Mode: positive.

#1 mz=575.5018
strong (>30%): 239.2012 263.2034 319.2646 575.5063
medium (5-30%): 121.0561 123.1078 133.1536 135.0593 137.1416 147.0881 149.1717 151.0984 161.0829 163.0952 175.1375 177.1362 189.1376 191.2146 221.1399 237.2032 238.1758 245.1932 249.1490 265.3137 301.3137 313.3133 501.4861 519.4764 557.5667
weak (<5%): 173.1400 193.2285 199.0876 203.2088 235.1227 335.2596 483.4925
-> Ion formula probably C37H67O4+. A better scan would help confirm this. RT 15.3 min.

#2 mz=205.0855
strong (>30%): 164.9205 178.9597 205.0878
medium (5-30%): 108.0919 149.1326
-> Ion formula probably C12H13O3+. A better scan would help confirm this. RT 15.4 min.

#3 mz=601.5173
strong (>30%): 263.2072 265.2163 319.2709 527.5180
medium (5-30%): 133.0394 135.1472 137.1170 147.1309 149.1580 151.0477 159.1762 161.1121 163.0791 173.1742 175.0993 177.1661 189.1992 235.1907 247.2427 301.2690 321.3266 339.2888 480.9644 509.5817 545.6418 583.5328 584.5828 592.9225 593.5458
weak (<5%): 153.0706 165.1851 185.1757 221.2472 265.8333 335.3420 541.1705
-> Ion formula probably C39H69O4+. Some main peaks are unassigned, so the spectrum may be mixed. RT 15.4 min.

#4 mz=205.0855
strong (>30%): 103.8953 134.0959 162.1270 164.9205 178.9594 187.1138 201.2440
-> Ion formula probably C12H13O3+. A better scan would help confirm this. RT 15.7 min.

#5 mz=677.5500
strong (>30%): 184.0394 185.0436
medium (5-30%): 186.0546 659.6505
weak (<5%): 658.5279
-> Likely inorganic or metal-containing ion. A better scan would help confirm this. RT 15.8 min.

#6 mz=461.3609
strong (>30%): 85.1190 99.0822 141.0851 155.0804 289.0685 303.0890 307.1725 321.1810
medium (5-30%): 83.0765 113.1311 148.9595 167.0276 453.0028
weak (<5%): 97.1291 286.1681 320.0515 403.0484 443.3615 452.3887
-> Ion formula probably C29H49O4+. A better scan would help confirm this. Some main peaks are unassigned, so the spectrum may be mixed. RT 15.8 min.

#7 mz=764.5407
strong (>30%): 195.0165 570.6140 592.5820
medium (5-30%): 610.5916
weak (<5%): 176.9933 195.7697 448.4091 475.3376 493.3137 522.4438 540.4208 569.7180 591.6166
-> Ion formula probably C40H79NO10P+. A better scan would help confirm this. RT 16.0 min.
Annotated peaks: 195.0165 C8H5NO5+•

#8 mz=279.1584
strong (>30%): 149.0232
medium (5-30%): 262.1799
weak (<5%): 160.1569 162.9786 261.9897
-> Ion C16H23O4+, likely [M+H]+ of C16H22O4; structure open. Class: Benzene and substituted derivatives. RT 16.1 min.
Structure candidates for C16H22O4 [M+H]+, most likely first: Dibutyl phthalate, CCCCOC(=O)c1ccccc1C(=O)OCCCC 27%; Diisobutyl phthalate, CC(C)COC(=O)c1ccccc1C(=O)OCC(C)C 8%; Octyl hydrogen phthalate, CCCCCCCCOC(=O)c1ccccc1C(=O)O 7%; not listed 58%
Annotated peaks: 149.0232 C8H5O3+

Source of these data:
MS platform: LTQ Velos ETD
Method: LC-MS/MS lipidomics positive mode
Run type: pooled QC
Data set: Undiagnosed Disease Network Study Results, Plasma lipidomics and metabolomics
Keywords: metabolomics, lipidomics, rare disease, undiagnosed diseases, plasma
